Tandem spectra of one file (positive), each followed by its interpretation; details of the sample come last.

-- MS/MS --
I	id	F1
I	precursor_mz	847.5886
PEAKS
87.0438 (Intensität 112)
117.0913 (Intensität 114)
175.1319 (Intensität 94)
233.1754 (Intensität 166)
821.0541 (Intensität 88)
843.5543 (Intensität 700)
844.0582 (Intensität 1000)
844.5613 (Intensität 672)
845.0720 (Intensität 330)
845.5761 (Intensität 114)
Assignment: Low-mass fragments fit 117.0913 C6H13O2+, 87.0438 C4H7O2+. Retention time: 9.2 min.

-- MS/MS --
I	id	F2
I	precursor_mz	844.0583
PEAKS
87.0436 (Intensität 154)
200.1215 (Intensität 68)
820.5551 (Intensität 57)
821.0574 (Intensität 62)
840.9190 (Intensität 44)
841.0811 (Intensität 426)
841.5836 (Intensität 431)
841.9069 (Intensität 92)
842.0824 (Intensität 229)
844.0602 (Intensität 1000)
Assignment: Low-mass fragments fit 87.0436 C4H7O2+. Retention time: 9.2 min.

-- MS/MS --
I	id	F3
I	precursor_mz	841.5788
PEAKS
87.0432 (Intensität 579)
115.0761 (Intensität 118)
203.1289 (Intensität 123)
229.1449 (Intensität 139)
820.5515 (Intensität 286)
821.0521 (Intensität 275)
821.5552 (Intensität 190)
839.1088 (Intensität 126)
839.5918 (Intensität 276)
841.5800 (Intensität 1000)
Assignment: Low-mass fragments fit 115.0761 C6H11O2+, 87.0432 C4H7O2+. Retention time: 9.2 min.

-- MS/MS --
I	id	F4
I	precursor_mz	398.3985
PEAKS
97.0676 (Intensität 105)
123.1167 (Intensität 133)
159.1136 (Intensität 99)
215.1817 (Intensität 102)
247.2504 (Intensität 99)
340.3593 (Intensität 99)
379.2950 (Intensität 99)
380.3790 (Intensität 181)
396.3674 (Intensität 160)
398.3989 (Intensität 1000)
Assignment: Best ion formula, uncertain: C25H52NO2+. Retention time: 9.2 min.

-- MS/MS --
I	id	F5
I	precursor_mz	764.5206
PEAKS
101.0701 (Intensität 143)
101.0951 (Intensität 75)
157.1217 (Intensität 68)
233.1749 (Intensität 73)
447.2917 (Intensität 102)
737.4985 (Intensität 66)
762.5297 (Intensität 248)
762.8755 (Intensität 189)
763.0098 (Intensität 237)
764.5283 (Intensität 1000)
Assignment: Low-mass fragments fit 101.0701 C4H9N2O+. Retention time: 9.2 min.

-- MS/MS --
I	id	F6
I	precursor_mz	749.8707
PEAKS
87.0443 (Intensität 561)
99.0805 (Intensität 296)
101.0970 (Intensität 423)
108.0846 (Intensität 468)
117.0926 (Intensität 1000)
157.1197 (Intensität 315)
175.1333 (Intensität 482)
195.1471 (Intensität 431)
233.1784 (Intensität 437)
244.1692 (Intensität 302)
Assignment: Low-mass fragments fit 99.0805 C6H11O+, 87.0443 C4H7O2+. Retention time: 9.2 min.

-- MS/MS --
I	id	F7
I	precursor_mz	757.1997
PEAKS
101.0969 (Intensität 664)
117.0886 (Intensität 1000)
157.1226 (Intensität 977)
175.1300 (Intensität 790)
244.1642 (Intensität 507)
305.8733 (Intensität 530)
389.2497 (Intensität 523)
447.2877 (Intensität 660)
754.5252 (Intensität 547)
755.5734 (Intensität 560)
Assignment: Low-mass fragments fit 157.1226 C9H17O2+, 101.0969 C6H13O+. Retention time: 9.2 min.

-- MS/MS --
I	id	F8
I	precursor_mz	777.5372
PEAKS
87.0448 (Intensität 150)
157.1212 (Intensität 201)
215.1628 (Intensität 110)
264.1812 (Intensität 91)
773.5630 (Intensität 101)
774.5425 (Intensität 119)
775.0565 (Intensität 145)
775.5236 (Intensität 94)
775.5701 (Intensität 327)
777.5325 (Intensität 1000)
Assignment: Low-mass fragments fit 87.0448 C4H7O2+. Retention time: 9.2 min.

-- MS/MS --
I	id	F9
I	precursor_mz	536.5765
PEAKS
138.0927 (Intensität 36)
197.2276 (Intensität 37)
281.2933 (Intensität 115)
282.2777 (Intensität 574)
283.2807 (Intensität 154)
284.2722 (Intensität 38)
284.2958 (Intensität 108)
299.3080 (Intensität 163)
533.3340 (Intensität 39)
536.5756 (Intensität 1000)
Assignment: C36H74NO+; most likely C36H73NO as [M+H]+. No structure assigned. A better scan would help confirm this. Confidence 0.71. Retention time: 9.3 min.
Peak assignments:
282.2777: C18H36NO+
284.2958: C18H38NO+
536.5756: C36H74NO+ precursor
Ranked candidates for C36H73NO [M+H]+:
0.17 N-octadecyloctadecanamide, CCCCCCCCCCCCCCCCCCNC(=O)CCCCCCCCCCCCCCCCC
0.05 N-octadecan-3-yloctadecanamide, CCCCCCCCCCCCCCCCCC(=O)NC(CC)CCCCCCCCCCCCCCC
0.03 16-methyl-N-(16-methylheptadecyl)heptadecanamide, CC(C)CCCCCCCCCCCCCCCNC(=O)CCCCCCCCCCCCCCC(C)C
0.75 something else

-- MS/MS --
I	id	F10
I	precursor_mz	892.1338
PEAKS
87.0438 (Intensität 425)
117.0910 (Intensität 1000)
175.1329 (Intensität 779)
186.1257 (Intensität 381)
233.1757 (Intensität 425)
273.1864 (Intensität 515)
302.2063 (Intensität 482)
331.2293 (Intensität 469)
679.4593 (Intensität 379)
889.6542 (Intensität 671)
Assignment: Low-mass fragments fit 117.0910 C6H13O2+, 87.0438 C4H7O2+. Retention time: 9.3 min.

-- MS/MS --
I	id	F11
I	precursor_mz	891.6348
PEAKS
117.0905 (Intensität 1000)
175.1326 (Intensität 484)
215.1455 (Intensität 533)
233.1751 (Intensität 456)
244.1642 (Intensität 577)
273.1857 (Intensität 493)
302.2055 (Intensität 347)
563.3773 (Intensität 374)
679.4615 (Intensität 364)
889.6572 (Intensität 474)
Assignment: No confident match or formula. Retention time: 9.3 min.

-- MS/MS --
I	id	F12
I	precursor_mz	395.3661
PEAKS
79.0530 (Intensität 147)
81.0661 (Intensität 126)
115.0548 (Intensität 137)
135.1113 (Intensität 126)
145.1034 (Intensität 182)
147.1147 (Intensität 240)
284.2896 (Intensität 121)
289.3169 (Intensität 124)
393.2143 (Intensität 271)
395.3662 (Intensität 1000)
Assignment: Best ion formula, uncertain: C29H47+. A better scan would help confirm this. Some main peaks are unassigned, so the spectrum may be mixed. Retention time: 9.3 min.

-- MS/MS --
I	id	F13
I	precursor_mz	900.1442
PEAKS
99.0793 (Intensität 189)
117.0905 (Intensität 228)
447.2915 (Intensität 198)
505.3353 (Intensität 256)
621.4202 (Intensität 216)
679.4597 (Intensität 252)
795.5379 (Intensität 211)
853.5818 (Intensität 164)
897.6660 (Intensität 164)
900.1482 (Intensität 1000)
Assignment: No annotation. Retention time: 9.3 min.

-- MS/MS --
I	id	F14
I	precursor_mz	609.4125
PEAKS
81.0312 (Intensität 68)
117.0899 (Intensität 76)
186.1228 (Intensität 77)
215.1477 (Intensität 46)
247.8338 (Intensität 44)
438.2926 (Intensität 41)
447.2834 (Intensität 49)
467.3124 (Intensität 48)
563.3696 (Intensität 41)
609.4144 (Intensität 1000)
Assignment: Mass differences fit C2H6O to 563.3696. Retention time: 9.3 min.

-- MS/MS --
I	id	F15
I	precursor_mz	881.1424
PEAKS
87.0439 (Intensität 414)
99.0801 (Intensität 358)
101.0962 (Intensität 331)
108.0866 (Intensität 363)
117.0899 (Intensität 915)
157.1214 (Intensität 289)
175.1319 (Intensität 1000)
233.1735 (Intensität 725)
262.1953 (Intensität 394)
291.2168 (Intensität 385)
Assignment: Low-mass fragments fit 101.0962 C6H13O+, 87.0439 C4H7O2+. Retention time: 9.3 min.

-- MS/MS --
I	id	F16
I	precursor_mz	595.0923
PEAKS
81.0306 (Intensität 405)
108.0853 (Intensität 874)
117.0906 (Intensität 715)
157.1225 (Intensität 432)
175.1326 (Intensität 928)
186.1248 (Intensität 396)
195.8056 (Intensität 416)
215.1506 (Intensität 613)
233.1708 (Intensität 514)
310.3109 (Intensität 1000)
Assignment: Low-mass fragments fit 157.1225 C9H17O2+. Retention time: 9.3 min.

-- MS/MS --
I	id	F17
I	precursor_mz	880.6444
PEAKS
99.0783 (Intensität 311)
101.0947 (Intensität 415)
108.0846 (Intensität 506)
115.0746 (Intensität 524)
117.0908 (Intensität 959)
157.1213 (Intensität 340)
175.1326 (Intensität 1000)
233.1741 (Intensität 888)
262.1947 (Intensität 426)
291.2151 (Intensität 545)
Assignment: No confident match or formula. Retention time: 9.3 min.

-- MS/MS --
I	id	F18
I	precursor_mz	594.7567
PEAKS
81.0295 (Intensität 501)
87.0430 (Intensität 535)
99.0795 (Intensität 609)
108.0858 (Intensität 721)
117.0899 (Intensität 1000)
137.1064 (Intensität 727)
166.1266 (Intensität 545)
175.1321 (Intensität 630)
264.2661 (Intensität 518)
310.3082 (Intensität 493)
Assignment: Low-mass fragments fit 137.1064 C8H13N2+, 87.0430 C4H7O2+. Retention time: 9.4 min.

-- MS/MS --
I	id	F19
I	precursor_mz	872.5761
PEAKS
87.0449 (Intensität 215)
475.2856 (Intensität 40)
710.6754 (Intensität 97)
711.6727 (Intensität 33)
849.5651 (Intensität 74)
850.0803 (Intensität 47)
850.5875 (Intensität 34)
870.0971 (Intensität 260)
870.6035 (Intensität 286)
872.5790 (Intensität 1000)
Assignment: Low-mass fragments fit 87.0449 C4H7O2+. Retention time: 9.4 min.

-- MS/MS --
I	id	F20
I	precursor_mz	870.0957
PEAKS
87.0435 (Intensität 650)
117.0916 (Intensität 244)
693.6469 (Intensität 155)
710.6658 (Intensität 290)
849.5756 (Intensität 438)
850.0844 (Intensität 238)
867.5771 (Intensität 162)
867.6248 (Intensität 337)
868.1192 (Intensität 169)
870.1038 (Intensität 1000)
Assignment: Low-mass fragments fit 117.0916 C6H13O2+, 87.0435 C4H7O2+. Retention time: 9.4 min.

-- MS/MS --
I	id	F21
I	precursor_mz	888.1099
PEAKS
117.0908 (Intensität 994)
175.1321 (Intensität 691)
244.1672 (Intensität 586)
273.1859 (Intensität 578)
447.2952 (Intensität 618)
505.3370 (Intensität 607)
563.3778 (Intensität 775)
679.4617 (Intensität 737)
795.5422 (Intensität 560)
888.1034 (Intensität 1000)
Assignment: Not annotated. Retention time: 9.4 min.

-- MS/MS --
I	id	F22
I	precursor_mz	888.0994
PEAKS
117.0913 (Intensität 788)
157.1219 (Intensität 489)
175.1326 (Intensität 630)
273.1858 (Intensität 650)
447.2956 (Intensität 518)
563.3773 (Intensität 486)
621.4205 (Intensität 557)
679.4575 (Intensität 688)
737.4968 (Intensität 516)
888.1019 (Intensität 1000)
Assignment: Low-mass fragments fit 117.0913 C6H13O2+. Retention time: 9.4 min.

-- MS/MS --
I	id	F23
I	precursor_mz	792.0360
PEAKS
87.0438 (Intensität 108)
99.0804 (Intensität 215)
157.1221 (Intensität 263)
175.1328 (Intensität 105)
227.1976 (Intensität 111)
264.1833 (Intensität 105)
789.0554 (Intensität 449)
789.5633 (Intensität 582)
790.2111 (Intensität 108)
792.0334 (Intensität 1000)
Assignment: Low-mass fragments fit 99.0804 C6H11O+, 87.0438 C4H7O2+. Retention time: 9.4 min.

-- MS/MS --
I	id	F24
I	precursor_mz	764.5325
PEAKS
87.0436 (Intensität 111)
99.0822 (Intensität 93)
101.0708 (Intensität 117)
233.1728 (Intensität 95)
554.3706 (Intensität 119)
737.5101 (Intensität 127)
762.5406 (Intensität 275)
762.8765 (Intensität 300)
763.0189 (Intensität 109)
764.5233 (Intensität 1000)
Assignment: Low-mass fragments fit 101.0708 C4H9N2O+, 87.0436 C4H7O2+. Retention time: 9.4 min.

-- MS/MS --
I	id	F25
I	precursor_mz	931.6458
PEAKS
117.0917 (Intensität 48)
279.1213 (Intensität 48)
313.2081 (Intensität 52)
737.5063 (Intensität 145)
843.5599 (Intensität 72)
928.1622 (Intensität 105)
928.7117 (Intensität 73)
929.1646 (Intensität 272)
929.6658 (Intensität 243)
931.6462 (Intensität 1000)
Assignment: Low-mass fragments fit 117.0917 C6H13O2+. Retention time: 9.4 min.

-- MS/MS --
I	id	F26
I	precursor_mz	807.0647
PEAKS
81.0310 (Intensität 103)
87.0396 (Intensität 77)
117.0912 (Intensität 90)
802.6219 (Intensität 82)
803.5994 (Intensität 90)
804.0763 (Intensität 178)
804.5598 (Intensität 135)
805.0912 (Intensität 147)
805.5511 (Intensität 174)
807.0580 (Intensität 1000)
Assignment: Low-mass fragments fit 117.0912 C6H13O2+. Retention time: 9.4 min.

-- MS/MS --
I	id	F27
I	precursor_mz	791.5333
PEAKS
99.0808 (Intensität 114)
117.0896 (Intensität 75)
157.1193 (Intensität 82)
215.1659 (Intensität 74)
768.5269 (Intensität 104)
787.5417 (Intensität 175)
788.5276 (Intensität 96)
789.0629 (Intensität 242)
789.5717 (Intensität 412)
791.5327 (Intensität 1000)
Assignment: Low-mass fragments fit 99.0808 C6H11O+. Retention time: 9.5 min.

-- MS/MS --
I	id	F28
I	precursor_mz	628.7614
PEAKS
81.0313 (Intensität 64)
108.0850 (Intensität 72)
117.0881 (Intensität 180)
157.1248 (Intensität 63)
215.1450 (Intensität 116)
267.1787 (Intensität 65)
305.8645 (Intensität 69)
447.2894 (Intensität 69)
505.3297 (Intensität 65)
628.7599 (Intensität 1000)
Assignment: Likely inorganic or metal-containing ion. A better scan would help confirm this. Confidence 0.78. Retention time: 9.5 min.

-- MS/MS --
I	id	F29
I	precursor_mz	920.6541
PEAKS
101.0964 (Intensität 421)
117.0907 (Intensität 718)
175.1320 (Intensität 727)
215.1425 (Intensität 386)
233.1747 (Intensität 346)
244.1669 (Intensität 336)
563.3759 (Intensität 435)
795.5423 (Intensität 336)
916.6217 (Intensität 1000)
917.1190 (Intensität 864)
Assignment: Low-mass fragments fit 101.0964 C6H13O+. Retention time: 9.5 min.

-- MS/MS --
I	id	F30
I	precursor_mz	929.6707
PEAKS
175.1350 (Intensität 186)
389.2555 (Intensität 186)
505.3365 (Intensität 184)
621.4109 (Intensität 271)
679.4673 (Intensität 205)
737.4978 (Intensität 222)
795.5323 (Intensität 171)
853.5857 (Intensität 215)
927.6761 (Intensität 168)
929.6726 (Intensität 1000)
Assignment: Unknown. Retention time: 9.5 min.

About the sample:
Organism or sample type: Homo sapiens
Acquired on: maXis
Study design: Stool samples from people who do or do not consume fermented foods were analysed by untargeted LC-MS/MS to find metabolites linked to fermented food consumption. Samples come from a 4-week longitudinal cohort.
Run details: material: feces
Title: Danone fermentation study
